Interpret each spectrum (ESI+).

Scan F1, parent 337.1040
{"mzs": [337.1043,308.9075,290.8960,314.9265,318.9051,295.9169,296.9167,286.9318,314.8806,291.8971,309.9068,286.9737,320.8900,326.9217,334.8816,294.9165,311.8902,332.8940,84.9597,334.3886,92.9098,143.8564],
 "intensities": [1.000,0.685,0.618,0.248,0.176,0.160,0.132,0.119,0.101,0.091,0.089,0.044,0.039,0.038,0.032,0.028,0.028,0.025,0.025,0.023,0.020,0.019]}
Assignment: Composition C18H18NaO5+; not identified further. This ion alone may not settle the call. Some main peaks are unassigned, so the spectrum may be mixed. Elutes at 0.2 min.

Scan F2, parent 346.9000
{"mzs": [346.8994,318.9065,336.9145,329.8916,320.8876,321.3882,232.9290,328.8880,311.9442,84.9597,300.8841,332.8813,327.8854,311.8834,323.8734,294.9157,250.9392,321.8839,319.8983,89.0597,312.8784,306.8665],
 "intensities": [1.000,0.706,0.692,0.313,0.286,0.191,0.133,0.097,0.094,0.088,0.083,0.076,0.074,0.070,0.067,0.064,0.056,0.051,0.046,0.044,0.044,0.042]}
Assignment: Likely inorganic or metal-containing ion. Elutes at 0.2 min.

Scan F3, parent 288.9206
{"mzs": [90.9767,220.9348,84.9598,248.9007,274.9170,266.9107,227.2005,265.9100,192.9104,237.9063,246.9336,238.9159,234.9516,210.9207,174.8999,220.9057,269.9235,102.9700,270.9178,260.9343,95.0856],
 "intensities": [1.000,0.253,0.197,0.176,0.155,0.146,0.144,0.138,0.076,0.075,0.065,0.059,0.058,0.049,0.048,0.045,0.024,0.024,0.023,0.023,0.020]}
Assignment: Likely inorganic or metal-containing ion. Elutes at 0.2 min.

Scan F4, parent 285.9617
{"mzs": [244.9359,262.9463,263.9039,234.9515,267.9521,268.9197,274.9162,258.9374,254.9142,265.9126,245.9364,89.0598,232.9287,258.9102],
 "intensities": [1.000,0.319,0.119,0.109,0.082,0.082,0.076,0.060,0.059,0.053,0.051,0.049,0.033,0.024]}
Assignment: Likely inorganic or metal-containing ion. Elutes at 0.2 min.

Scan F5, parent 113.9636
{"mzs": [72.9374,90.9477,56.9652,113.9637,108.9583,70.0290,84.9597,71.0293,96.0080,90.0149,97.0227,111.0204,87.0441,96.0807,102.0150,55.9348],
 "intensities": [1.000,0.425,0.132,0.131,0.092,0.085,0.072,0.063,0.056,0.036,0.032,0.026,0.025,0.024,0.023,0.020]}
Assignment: Likely iron adduct ion: FeC2H4NO+. Elutes at 0.2 min.

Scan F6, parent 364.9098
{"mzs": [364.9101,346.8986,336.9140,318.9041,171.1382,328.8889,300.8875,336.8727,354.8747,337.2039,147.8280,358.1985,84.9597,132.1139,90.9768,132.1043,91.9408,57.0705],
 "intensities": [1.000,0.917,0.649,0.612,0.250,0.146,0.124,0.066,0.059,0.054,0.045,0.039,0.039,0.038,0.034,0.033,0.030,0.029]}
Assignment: Likely inorganic or metal-containing ion. Elutes at 0.2 min.

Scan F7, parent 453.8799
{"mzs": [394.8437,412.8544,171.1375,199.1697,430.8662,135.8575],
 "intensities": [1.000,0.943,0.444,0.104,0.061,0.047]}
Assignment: Likely inorganic or metal-containing ion. Elutes at 0.2 min.

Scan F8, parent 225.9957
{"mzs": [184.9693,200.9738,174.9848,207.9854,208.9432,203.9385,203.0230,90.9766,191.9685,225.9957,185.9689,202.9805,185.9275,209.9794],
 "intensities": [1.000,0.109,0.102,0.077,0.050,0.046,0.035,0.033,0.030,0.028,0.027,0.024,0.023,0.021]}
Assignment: Likely inorganic or metal-containing ion. Elutes at 0.2 min.

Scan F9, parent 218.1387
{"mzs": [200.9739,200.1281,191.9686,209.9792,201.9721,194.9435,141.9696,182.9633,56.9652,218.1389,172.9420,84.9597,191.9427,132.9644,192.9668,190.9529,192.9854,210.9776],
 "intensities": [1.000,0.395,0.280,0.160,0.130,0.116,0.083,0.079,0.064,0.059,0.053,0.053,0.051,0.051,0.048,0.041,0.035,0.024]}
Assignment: Composition C10H20NO4+; not identified further. This scan alone may not settle the call. Some main peaks are unassigned, so the spectrum may be mixed. Elutes at 0.2 min.

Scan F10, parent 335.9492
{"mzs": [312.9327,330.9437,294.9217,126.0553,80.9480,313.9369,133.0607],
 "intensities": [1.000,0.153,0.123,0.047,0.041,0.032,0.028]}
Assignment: Likely inorganic or metal-containing ion. Elutes at 0.2 min.

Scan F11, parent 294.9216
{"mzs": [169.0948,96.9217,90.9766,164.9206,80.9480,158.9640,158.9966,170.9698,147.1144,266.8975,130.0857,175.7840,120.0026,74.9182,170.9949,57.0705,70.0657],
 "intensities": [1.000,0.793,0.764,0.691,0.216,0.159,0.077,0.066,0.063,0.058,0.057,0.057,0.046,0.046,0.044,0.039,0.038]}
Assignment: Likely inorganic or metal-containing ion. Elutes at 0.2 min.

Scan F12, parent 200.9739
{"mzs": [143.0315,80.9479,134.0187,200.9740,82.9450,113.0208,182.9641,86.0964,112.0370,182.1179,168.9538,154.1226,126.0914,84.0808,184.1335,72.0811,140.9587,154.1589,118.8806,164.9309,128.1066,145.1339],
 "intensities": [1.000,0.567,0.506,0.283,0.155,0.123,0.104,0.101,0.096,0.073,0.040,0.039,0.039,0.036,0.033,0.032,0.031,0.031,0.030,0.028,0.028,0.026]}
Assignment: Likely inorganic or metal-containing ion. This scan alone may not settle the call. Elutes at 0.2 min.

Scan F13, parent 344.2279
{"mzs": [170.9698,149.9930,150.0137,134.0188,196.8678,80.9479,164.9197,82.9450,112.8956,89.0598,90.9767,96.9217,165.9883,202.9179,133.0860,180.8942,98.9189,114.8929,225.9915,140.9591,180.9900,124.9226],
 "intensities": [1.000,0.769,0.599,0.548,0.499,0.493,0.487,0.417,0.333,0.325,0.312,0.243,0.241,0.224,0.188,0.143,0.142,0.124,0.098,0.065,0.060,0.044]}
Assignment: Tentative composition C14H34NO8+. This scan alone may not settle the call. Some main peaks are unassigned, so the spectrum may be mixed. Elutes at 0.2 min.

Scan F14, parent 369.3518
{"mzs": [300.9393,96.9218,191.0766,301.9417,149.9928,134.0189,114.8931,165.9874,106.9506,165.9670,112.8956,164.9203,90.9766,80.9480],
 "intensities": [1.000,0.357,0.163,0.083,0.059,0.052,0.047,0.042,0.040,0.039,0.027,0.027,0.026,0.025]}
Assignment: Composition C27H45+; not identified further. This scan alone may not settle the call. Some main peaks are unassigned, so the spectrum may be mixed. Elutes at 0.2 min.

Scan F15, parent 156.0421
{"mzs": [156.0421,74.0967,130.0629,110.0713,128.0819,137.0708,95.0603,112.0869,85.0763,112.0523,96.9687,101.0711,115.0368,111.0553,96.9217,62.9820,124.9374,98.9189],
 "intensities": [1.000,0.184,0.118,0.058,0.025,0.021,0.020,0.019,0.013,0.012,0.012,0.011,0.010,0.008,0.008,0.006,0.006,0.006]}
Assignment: Not annotated. Elutes at 0.3 min.

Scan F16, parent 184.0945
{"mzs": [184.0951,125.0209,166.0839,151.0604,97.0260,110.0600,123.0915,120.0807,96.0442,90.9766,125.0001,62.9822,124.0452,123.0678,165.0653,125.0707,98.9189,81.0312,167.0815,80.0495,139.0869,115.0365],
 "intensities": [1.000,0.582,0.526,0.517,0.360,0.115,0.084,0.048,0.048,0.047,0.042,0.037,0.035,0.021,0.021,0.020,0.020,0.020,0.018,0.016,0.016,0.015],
 "ann": ["C7H15NNaO3+ precursor","C4H6NaO3+ loss of C3H9N","C7H13NNaO2+ loss of H2O","","C3H6NaO2+ loss of C4H9NO","C6H8NO+ loss of CH7NaO2","","","C5H6NO+ loss of C2H9NaO2","","","","","","","","","","","","",""]}
Assignment: Likely formula C7H15NO3 ([M+Na]+, ion C7H15NNaO3+). Class: Carboxylic acids and derivatives. Elutes at 0.3 min.

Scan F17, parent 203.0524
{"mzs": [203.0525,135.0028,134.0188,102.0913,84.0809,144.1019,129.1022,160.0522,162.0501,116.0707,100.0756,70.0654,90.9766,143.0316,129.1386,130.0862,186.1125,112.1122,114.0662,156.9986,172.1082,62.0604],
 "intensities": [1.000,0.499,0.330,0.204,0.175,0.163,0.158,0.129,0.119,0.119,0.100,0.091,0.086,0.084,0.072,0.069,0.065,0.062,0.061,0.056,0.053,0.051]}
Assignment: Mass differences fit C2H4O2 to 143.0316. Elutes at 0.3 min.

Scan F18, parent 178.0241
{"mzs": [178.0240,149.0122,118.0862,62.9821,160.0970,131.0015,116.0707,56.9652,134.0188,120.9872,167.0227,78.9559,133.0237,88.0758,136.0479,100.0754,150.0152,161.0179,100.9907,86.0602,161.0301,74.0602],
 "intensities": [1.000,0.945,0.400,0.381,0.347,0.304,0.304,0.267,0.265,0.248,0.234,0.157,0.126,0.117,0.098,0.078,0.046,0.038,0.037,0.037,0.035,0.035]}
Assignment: Unassigned. Elutes at 0.3 min.

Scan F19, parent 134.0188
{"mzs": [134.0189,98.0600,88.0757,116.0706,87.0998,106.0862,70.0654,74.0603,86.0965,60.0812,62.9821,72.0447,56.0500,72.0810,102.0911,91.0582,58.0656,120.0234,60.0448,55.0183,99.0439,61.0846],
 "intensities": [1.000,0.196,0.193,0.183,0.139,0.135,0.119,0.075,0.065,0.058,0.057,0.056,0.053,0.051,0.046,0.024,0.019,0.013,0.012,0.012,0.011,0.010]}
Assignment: Not annotated. Elutes at 0.3 min.

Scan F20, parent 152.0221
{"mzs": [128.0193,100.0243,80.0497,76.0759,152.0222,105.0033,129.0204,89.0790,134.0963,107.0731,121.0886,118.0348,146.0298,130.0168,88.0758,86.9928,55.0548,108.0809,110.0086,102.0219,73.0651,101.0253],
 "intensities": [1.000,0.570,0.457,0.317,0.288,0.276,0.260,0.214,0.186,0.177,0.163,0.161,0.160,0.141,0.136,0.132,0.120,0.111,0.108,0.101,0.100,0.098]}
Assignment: Tentative composition C4H7KN3O+. This ion alone may not settle the call. Elutes at 0.3 min.

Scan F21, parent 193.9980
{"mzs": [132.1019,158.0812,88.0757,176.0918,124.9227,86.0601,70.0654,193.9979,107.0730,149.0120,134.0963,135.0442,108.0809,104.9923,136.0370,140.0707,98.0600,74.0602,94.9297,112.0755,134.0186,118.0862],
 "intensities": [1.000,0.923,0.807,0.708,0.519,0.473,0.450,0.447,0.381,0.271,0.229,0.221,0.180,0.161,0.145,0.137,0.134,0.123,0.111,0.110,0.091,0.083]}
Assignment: Unknown. Elutes at 0.3 min.

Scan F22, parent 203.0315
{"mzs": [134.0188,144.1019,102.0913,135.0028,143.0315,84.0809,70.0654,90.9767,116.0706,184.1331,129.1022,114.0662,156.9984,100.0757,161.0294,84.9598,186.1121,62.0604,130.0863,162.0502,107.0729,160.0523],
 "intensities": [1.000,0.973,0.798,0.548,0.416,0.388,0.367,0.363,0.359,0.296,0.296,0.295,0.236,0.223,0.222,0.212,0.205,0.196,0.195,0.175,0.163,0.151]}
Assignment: Fragments with one fitting formula: 70.0654 C4H8N+. Elutes at 0.3 min.

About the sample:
Species: Homo sapiens
Mass spectrometer: Q Exactive
Study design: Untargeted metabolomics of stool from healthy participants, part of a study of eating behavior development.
Clinical group: healthy
Material: stool
Method: C18 RP-UHPLC, Q Exactive, positive mode
Extract: ethanol-water (9:1)
Project: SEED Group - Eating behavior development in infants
Tags: Metabolomics
